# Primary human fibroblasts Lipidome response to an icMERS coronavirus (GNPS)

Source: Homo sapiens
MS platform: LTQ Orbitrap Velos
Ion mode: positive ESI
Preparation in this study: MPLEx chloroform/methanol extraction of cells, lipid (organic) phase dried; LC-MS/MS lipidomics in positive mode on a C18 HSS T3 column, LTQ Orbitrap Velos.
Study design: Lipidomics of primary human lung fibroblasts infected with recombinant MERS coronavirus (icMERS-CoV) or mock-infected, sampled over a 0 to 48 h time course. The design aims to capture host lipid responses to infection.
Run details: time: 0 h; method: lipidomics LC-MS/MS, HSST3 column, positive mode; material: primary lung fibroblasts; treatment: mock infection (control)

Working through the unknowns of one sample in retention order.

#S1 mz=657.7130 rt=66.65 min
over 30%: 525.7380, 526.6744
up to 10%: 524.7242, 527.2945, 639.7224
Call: Reads as inorganic or metal-containing ion. This scan alone may not settle the call. Confidence 0.78.

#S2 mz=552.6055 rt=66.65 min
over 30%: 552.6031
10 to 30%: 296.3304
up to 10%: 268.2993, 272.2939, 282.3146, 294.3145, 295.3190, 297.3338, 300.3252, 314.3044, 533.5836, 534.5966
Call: Tentative composition C37H78NO+. The call may need more than this one scan. Confidence 0.54.
Peaks:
- 268.2993 = C18H38N+
- 272.2939 = C17H38NO+
- 282.3146 = C19H40N+
- 294.3145 = C20H40N+
- 296.3304 = C20H42N+
- 300.3252 = C19H42NO+
- 534.5966 = C37H76N+ loss of H2O
- 552.6031 = C37H78NO+ precursor

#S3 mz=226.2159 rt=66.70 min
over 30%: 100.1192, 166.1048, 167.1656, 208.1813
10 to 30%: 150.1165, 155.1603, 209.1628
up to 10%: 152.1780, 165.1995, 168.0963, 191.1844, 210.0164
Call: Tentative composition C14H28NO+. Confidence 0.61.

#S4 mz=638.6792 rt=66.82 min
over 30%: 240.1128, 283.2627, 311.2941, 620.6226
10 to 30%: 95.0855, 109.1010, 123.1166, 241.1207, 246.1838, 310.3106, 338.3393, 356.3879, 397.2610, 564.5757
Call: Tentative composition C42H88NO2+. This scan alone may not settle the call. Confidence 0.67.
Peaks:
- 95.0855 = C7H11+
- 109.1010 = C8H13+
- 123.1166 = C9H15+
- 283.2627 = C18H35O2+
- 310.3106 = C20H40NO+
- 311.2941 = C20H39O2+
- 338.3393 = C22H44NO+
- 356.3879 = C23H50NO+

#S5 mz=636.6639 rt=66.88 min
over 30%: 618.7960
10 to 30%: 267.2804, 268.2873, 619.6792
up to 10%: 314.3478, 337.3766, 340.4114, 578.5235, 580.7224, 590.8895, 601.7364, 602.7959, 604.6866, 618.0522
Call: Composition C42H86NO2+; not identified further. This scan alone may not settle the call.

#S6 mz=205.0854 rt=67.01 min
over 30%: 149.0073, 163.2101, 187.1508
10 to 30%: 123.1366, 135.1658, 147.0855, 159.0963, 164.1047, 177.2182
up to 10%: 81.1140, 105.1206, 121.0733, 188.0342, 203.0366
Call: Tentative composition C12H13O3+. This scan alone may not settle the call. Some main peaks are unassigned, so the spectrum may be mixed.

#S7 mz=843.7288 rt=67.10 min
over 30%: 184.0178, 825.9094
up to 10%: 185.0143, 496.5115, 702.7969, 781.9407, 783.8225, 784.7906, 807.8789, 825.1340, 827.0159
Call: Tentative composition C49H100N2O6P+. This scan alone may not settle the call.

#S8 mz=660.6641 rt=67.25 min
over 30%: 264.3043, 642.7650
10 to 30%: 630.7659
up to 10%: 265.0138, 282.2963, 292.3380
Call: Composition C44H86NO2+; not identified further. This scan alone may not settle the call. Some main peaks are unassigned, so the spectrum may be mixed.

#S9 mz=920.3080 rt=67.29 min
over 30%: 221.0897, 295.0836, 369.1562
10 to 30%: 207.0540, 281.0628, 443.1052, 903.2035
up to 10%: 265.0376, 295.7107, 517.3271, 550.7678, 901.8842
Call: Reads as siloxane background ion. This scan alone may not settle the call. Confidence 0.93.

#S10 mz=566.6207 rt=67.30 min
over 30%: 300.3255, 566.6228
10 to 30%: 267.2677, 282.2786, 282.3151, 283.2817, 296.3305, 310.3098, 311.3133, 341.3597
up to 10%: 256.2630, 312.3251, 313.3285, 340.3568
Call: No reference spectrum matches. Formula candidates: C38H80NO+ (66% of fragment height).

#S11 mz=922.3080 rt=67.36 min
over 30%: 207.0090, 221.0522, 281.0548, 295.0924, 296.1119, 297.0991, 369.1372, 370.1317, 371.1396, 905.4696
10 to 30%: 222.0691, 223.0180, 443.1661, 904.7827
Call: Reads as siloxane background ion. This scan alone may not settle the call. Confidence 0.93.

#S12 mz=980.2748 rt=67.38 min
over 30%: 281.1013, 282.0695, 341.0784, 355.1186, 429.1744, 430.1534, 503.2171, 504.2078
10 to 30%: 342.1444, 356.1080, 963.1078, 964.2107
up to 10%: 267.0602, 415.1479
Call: Reads as siloxane background ion. This scan alone may not settle the call. Confidence 0.93.

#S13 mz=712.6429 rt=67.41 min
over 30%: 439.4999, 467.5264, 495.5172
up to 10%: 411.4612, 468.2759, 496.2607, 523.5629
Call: Composition C43H86NO6+; not identified further. This scan alone may not settle the call.

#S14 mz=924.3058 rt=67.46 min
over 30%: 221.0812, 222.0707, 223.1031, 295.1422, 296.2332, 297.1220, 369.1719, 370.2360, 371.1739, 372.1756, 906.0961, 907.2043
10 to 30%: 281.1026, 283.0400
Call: Reads as siloxane background ion. This scan alone may not settle the call. Confidence 0.93.

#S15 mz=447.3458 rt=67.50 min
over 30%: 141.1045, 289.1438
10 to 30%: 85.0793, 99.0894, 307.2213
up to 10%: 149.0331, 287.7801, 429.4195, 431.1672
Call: Tentative composition C28H47O4+. This scan alone may not settle the call. Some main peaks are unassigned, so the spectrum may be mixed.

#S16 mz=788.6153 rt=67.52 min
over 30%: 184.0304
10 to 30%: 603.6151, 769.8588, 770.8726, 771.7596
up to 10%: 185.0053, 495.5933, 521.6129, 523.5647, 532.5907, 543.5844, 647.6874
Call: Tentatively the lipid PC 36:1 (C44H86NO8P, [M+H]+). Confidence 0.58.
Peaks:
- 543.5844 = C39H75+

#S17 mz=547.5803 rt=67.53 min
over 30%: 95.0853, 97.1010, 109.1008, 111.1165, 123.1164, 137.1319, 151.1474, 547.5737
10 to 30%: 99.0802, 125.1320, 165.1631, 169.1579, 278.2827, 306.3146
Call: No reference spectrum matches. Formula candidates: C38H75O+ (90% of fragment height). Top candidate: [M+H]+ of C38H74O. Under C38H75O+: assigned ions: 169.1579 C11H21O+, 165.1631 C12H21+, 151.1474 C11H19+, 137.1319 C10H17+, 125.1320 C9H17+, 123.1164 C9H15+, 111.1165 C8H15+, 109.1008 C8H13+, 99.0802 C6H11O+, 97.1010 C7H13+, 95.0853 C7H11+.

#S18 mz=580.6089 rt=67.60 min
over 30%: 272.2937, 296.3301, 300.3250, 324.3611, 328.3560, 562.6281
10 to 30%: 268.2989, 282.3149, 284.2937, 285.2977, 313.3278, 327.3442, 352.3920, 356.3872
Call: Reads as inorganic or metal-containing ion. This scan alone may not settle the call. Confidence 0.78.

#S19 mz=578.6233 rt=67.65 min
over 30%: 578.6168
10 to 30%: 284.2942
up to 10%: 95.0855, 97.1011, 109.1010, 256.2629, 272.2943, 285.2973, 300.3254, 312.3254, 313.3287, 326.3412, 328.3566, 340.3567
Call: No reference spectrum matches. Formula candidates: C39H80NO+ (92% of fragment height). Under C39H80NO+: fragment formulas: 340.3567 C22H46NO+, 328.3566 C21H46NO+, 326.3412 C21H44NO+, 312.3254 C20H42NO+, 300.3254 C19H42NO+, 284.2942 C18H38NO+, 272.2943 C17H38NO+, 256.2629 C16H34NO+, 109.1010 C8H13+, 97.1011 C7H13+, 95.0855 C7H11+.

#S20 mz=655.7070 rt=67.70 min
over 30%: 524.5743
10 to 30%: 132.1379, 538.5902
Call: Reads as inorganic or metal-containing ion. Confidence 0.80.

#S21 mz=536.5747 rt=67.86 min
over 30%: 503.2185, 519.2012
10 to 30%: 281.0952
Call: Tentative composition C36H74NO+.

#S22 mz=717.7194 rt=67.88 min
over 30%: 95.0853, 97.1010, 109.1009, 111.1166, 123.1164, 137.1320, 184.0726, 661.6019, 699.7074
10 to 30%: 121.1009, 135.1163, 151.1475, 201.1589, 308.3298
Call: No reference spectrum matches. No confident formula. Losses from the precursor: H2O to 699.7074. Fragments with one fitting formula: 151.1475 C11H19+, 137.1320 C10H17+, 135.1163 C10H15+, 123.1164 C9H15+, 121.1009 C9H13+, 111.1166 C8H15+, 109.1009 C8H13+, 97.1010 C7H13+, 95.0853 C7H11+.

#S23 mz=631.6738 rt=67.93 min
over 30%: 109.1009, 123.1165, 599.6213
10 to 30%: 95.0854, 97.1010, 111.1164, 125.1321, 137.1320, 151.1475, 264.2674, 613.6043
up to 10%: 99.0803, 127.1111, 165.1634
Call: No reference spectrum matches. No confident formula. Fragments with one fitting formula: 165.1634 C12H21+, 151.1475 C11H19+, 137.1320 C10H17+, 125.1321 C9H17+, 123.1165 C9H15+, 111.1164 C8H15+, 109.1009 C8H13+, 97.1010 C7H13+, 95.0854 C7H11+.

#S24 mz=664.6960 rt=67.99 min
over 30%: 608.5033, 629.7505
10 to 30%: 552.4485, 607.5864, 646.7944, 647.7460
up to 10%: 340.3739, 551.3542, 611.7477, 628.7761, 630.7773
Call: Tentative composition C44H90NO2+. This scan alone may not settle the call. Some main peaks are unassigned, so the spectrum may be mixed.

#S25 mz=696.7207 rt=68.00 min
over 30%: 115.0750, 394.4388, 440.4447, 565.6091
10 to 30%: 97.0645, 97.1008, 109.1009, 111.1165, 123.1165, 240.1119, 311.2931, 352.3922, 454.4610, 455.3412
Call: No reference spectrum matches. No confident formula. Fragments with one fitting formula: 123.1165 C9H15+, 111.1165 C8H15+, 109.1009 C8H13+, 97.1008 C7H13+.

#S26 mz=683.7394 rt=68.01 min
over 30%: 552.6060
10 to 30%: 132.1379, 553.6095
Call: Reads as inorganic or metal-containing ion. Confidence 0.80.

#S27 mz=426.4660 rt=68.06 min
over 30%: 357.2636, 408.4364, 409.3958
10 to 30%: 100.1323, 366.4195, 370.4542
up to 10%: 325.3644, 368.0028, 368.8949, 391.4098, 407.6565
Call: Tentative composition C28H60NO+. This scan alone may not settle the call. Some main peaks are unassigned, so the spectrum may be mixed.

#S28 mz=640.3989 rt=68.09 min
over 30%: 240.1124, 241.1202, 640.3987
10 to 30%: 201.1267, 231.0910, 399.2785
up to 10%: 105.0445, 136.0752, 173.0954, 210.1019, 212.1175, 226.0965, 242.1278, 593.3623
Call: [M+H]+ of C42H49N5O; a weak lead is CCCCCCCCCCCCc1ccc(Nc2ccc3ccccc3c2N=Nc2cc(C)c(N=Nc3ccccc3)cc2OC)cc1 or something close to it. Confidence 0.52.
Ranked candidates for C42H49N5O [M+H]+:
- CCCCCCCCCCCCc1ccc(Nc2ccc3ccccc3c2N=Nc2cc(C)c(N=Nc3ccccc3)cc2OC)cc1 30%
- not listed 70%
Peaks:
- 105.0445 = C6H5N2+
- 136.0752 = C8H10NO+
- 201.1267 = C14H17O+
- 210.1019 = C13H12N3+
- 212.1175 = C13H14N3+
- 226.0965 = C13H12N3O+
- 231.0910 = C16H11N2+
- 240.1124 = C14H14N3O+
- 241.1202 = C14H15N3O+•
- 242.1278 = C14H16N3O+
- 399.2785 = C28H35N2+
- 593.3623 = C41H45N4+ loss of CH5NO
- 640.3987 = C42H50N5O+ precursor

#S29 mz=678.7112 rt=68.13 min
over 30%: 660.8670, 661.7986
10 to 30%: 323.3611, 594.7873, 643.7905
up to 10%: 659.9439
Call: Reads as inorganic or metal-containing ion. This scan alone may not settle the call. Confidence 0.78.
